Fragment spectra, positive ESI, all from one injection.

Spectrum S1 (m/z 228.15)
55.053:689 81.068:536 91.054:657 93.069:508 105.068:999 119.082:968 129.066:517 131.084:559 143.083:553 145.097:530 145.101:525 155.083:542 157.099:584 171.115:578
No formula scored well. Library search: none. RT 28.4 min.

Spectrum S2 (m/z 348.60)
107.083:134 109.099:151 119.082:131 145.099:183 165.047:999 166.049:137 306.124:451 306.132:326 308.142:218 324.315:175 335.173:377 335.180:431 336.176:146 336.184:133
Small ions: 119.082 C4H11N2O2+. No formula scored well. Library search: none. RT 28.4 min.

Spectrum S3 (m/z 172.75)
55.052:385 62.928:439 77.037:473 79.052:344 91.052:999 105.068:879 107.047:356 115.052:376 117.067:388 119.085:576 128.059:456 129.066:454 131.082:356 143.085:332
No formula scored well. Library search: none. RT 28.4 min.

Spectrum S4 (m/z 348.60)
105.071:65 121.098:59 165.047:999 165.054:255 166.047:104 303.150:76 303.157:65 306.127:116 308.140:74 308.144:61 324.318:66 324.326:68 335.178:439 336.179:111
Small ions: 121.098 C4H13N2O2+. No formula scored well. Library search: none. RT 28.4 min.

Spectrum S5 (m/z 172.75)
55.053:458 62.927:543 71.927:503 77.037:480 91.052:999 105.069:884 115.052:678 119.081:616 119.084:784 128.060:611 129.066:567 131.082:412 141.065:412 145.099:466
No formula scored well. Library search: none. RT 28.4 min.

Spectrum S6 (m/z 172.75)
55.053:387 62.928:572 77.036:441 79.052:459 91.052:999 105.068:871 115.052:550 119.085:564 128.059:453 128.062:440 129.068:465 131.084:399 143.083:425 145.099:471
No formula scored well. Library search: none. RT 28.4 min.

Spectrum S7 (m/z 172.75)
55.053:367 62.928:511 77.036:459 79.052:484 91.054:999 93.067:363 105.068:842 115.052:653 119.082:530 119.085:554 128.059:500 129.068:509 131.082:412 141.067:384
No formula scored well. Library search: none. RT 28.4 min.

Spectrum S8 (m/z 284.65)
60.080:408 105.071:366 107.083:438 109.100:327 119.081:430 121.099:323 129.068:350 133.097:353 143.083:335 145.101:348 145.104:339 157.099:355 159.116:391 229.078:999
No formula scored well. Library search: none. RT 28.4 min.

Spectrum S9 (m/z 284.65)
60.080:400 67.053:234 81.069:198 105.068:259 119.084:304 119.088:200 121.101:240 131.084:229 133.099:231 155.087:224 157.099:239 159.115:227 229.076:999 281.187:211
No formula scored well. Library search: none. RT 28.4 min.

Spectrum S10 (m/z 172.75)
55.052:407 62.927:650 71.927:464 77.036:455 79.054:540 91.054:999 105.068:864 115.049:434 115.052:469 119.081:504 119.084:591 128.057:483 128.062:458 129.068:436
No formula scored well. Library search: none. RT 28.4 min.

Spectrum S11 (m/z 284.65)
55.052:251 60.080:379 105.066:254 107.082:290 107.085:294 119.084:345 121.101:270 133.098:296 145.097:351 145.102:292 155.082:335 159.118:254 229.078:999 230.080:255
No formula scored well. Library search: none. RT 28.4 min.

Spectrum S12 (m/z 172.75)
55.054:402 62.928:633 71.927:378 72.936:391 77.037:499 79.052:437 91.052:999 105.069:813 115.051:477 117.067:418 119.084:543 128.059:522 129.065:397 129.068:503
No formula scored well. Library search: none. RT 28.5 min.

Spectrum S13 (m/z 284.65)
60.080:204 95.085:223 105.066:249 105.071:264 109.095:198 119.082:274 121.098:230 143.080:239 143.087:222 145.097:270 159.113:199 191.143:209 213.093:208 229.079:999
No formula scored well. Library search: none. RT 28.5 min.

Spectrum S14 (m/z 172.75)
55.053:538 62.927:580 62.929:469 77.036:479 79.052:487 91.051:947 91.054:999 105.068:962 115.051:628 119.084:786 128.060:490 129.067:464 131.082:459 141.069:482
No formula scored well. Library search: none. RT 28.5 min.

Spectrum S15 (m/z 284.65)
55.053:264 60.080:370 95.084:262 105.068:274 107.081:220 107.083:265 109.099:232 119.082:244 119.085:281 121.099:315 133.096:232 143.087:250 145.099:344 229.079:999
No formula scored well. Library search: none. RT 28.5 min.

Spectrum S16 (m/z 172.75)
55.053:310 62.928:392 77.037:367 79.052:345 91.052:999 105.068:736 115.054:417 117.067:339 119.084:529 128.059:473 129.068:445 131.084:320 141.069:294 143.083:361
No formula scored well. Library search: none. RT 28.5 min.

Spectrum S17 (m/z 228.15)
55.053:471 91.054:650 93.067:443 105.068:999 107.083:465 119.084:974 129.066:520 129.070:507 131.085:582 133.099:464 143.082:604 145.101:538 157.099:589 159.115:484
Small ions: 129.070 C10H9+. No formula scored well. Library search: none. RT 28.5 min.

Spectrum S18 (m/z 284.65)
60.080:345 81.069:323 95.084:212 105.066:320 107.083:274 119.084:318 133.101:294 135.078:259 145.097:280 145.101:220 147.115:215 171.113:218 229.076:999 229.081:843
No formula scored well. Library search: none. RT 28.5 min.

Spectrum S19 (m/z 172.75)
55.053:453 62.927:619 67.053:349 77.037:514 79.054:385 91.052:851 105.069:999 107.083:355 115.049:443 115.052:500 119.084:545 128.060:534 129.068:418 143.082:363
No formula scored well. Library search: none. RT 28.5 min.

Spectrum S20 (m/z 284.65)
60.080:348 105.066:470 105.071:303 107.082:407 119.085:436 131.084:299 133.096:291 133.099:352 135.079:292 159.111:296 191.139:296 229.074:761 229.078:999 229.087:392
No formula scored well. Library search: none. RT 28.5 min.

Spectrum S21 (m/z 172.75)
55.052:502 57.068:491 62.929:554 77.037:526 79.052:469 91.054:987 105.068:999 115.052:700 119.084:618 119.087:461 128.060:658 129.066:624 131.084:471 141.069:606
No formula scored well. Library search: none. RT 28.5 min.

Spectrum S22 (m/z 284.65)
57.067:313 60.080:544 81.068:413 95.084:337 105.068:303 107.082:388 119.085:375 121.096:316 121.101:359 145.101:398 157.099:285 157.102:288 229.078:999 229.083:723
No formula scored well. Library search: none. RT 28.5 min.

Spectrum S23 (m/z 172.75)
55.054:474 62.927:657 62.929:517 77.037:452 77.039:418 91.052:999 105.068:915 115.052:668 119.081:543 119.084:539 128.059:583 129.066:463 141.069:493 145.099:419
No formula scored well. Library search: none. RT 28.5 min.

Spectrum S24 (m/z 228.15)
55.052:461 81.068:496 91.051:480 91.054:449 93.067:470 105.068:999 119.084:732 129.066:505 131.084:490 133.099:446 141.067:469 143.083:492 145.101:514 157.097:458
No formula scored well. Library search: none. RT 28.5 min.

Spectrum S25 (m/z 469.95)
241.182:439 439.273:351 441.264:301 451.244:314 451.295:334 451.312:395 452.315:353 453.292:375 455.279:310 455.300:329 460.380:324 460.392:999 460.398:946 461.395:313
No formula scored well. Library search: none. RT 28.5 min.

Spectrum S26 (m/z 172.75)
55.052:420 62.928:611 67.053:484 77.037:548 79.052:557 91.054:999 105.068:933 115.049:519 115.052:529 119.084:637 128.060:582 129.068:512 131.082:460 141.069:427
No formula scored well. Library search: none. RT 28.5 min.

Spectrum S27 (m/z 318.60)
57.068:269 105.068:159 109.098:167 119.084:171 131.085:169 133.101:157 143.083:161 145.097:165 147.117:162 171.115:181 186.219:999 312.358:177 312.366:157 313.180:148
No formula scored well. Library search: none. RT 28.5 min.

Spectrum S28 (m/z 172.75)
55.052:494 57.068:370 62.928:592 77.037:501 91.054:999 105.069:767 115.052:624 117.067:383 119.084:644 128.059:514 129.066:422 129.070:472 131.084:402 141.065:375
No formula scored well. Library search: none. RT 28.5 min.

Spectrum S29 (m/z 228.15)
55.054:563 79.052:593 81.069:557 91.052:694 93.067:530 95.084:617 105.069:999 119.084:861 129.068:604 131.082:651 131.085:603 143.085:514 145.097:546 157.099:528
Small ions: 55.054 C4H7+. No formula scored well. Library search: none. RT 28.5 min.

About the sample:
Species named by the depositors: Water
Study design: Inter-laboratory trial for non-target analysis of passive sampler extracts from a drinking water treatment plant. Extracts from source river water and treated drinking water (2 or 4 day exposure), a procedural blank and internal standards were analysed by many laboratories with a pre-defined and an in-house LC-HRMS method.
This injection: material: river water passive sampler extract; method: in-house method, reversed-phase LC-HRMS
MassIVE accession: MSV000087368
